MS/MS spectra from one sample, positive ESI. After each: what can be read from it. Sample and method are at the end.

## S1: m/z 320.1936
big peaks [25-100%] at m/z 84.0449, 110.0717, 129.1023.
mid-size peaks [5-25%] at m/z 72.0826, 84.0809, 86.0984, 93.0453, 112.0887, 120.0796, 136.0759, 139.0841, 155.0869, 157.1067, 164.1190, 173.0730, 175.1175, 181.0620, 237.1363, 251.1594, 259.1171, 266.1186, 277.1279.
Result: Tentative composition C15H27N3NaO3+. Another ion of the same compound would help confirm this. (p = 0.80). Elutes at 136 s.
Peak assignments: 84.0449 = C4H6NO+; 84.0809 = C5H10N+; 93.0453 = C5H5N2+; 110.0717 = C5H8N3+; 139.0841 = C5H12N2NaO+; 164.1190 = C9H14N3+

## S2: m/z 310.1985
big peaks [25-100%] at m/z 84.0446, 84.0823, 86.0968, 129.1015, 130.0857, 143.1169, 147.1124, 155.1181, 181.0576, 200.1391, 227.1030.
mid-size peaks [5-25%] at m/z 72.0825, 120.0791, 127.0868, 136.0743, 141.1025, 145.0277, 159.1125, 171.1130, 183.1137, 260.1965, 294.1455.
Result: Fragments with one fitting formula: 147.1124 C6H15N2O2+, 86.0968 C5H12N+, 84.0446 C4H6NO+. Elutes at 137 s.

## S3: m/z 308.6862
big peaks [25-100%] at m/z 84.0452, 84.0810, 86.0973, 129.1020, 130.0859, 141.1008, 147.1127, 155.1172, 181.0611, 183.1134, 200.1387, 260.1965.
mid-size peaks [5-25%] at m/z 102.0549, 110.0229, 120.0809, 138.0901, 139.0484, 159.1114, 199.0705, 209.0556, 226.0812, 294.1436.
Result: Fragments with one fitting formula: 102.0549 C4H8NO2+, 86.0973 C5H12N+, 84.0810 C5H10N+, 84.0452 C4H6NO+. Elutes at 138 s.

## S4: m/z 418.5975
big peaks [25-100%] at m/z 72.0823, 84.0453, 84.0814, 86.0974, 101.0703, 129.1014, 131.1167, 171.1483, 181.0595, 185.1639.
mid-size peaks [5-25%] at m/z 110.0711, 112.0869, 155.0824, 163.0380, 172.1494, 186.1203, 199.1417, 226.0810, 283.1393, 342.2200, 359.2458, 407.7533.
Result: Fragments with one fitting formula: 101.0703 C4H9N2O+, 86.0974 C5H12N+, 84.0814 C5H10N+, 84.0453 C4H6NO+. Elutes at 141 s.

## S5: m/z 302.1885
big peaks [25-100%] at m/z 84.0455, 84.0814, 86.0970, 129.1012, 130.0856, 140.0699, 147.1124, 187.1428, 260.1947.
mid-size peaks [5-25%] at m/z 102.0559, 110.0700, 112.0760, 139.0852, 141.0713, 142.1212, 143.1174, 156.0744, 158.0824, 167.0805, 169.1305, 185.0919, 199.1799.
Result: Fragments with one fitting formula: 147.1124 C6H15N2O2+, 112.0760 C6H10NO+, 102.0559 C4H8NO2+, 86.0970 C5H12N+, 84.0814 C5H10N+. Elutes at 142 s.

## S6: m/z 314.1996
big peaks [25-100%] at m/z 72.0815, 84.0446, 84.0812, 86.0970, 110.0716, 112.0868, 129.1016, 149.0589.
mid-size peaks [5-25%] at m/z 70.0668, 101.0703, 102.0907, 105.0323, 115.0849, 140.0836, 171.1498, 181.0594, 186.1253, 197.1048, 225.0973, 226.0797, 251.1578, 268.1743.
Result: Fragments with one fitting formula: 171.1498 C9H19N2O+, 101.0703 C4H9N2O+, 86.0970 C5H12N+, 84.0812 C5H10N+, 84.0446 C4H6NO+, 72.0815 C4H10N+. Elutes at 143 s.

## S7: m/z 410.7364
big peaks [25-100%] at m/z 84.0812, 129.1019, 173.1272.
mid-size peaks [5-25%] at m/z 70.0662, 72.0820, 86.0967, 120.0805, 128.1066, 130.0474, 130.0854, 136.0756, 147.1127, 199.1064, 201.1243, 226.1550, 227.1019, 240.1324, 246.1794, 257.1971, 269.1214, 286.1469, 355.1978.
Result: Fragments with one fitting formula: 147.1127 C6H15N2O2+, 86.0967 C5H12N+, 84.0812 C5H10N+, 70.0662 C4H8N+. Elutes at 143 s.

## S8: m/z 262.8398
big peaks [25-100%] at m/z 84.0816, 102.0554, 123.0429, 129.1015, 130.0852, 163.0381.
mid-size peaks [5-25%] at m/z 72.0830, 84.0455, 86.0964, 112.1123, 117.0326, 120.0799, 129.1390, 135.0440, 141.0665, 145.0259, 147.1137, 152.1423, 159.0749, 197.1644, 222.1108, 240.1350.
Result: Unknown. Elutes at 144 s.

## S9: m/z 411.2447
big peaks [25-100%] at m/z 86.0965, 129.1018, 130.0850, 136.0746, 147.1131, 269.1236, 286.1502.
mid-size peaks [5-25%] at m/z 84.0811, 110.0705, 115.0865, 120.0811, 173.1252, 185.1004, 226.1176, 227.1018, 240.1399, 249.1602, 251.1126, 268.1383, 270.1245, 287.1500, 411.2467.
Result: Fragments with one fitting formula: 115.0865 C5H11N2O+, 110.0705 C5H8N3+, 86.0965 C5H12N+, 84.0811 C5H10N+. Elutes at 145 s.

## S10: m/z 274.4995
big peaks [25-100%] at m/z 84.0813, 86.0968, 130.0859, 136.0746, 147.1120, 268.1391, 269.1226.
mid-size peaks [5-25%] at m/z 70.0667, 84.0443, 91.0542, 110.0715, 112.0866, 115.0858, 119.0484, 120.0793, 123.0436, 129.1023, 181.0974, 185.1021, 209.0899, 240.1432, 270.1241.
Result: Not annotated. Elutes at 146 s.

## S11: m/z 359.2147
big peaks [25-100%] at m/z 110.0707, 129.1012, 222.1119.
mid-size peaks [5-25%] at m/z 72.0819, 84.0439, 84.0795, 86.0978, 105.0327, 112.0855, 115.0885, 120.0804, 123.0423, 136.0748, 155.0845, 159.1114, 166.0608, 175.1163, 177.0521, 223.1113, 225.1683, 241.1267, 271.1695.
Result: Fragments with one fitting formula: 110.0707 C5H8N3+, 84.0439 C4H6NO+. Elutes at 147 s.

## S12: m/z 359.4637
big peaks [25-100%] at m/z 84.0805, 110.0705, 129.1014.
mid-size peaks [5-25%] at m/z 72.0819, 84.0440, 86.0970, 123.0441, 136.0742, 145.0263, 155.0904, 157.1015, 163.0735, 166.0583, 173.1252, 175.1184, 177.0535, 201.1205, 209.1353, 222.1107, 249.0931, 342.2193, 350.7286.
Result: Fragments with one fitting formula: 157.1015 C12H13+, 110.0705 C5H8N3+, 86.0970 C5H12N+, 84.0805 C5H10N+, 84.0440 C4H6NO+. Elutes at 148 s.

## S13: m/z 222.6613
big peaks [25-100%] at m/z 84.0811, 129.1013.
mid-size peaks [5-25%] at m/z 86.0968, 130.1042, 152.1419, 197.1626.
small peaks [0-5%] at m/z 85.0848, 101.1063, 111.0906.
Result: No confident match or formula. Elutes at 149 s.

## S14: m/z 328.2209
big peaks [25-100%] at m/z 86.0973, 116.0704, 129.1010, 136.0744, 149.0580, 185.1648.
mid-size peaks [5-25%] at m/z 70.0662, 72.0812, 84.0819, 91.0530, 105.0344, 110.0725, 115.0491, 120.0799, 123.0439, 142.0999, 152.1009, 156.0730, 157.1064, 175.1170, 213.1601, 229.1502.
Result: Fragments with one fitting formula: 116.0704 C5H10NO2+, 115.0491 C4H7N2O2+, 86.0973 C5H12N+, 72.0812 C4H10N+, 70.0662 C4H8N+. Elutes at 150 s.

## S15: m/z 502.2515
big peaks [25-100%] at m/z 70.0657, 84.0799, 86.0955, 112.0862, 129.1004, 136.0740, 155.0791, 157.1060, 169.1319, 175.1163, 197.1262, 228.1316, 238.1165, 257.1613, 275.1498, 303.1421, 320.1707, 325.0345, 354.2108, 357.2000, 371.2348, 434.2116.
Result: Fragments with one fitting formula: 112.0862 C5H10N3+, 86.0955 C5H12N+, 84.0799 C5H10N+, 70.0657 C4H8N+. Elutes at 153 s.

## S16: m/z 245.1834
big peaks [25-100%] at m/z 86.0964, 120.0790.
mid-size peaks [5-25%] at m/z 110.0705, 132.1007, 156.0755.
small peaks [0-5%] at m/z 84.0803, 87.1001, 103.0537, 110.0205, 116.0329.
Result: Not annotated. Elutes at 156 s.

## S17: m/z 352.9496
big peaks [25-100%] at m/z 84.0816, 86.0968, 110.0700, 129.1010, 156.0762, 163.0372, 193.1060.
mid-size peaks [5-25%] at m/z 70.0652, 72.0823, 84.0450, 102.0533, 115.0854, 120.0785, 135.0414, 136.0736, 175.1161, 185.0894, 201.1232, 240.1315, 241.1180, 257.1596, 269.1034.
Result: Fragments with one fitting formula: 86.0968 C5H12N+, 84.0816 C5H10N+, 84.0450 C4H6NO+, 70.0652 C4H8N+. Elutes at 158 s.

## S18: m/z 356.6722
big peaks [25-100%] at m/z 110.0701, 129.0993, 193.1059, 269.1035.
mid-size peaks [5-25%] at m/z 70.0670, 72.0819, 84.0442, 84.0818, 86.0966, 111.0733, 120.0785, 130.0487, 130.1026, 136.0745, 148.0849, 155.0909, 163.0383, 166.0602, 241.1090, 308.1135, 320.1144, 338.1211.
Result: Fragments with one fitting formula: 86.0966 C5H12N+, 84.0818 C5H10N+, 84.0442 C4H6NO+. Elutes at 158 s.

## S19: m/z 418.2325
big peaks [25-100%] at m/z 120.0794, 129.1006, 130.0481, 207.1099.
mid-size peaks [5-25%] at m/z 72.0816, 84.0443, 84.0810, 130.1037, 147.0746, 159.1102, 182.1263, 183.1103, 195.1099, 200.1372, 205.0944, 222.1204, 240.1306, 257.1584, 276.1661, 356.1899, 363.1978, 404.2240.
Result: Fragments with one fitting formula: 84.0810 C5H10N+, 84.0443 C4H6NO+, 72.0816 C4H10N+. Elutes at 159 s.

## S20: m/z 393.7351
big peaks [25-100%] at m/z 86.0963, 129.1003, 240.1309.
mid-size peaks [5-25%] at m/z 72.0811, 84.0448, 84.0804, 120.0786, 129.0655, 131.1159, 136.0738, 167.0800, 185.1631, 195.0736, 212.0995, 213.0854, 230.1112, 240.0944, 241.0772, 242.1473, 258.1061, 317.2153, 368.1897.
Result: Fragments with one fitting formula: 129.0655 C5H9N2O2+, 86.0963 C5H12N+, 84.0804 C5H10N+, 84.0448 C4H6NO+, 72.0811 C4H10N+. Elutes at 159 s.

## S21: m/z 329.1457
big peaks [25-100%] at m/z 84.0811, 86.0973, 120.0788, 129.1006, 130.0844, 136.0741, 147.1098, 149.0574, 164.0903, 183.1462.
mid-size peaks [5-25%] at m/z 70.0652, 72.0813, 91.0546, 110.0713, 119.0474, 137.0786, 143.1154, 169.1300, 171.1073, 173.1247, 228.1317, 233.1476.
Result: Fragments with one fitting formula: 91.0546 C7H7+, 86.0973 C5H12N+, 84.0811 C5H10N+, 72.0813 C4H10N+, 70.0652 C4H8N+. Elutes at 160 s.

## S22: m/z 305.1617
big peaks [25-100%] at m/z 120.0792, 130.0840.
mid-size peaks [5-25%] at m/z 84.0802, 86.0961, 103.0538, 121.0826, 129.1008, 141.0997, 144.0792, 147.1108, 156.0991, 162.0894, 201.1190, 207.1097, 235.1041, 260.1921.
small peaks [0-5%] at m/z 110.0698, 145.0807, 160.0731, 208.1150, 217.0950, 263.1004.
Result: Fragments with one fitting formula: 103.0538 C8H7+, 86.0961 C5H12N+, 84.0802 C5H10N+. Elutes at 161 s.

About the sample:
Species: Solanum tuberosum
Mass spectrometer: maXis
Preparation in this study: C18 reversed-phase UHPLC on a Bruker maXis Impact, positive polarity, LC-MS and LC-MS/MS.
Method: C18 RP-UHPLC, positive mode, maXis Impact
Title: Food potato 2018
Keywords: Food, potato
MassIVE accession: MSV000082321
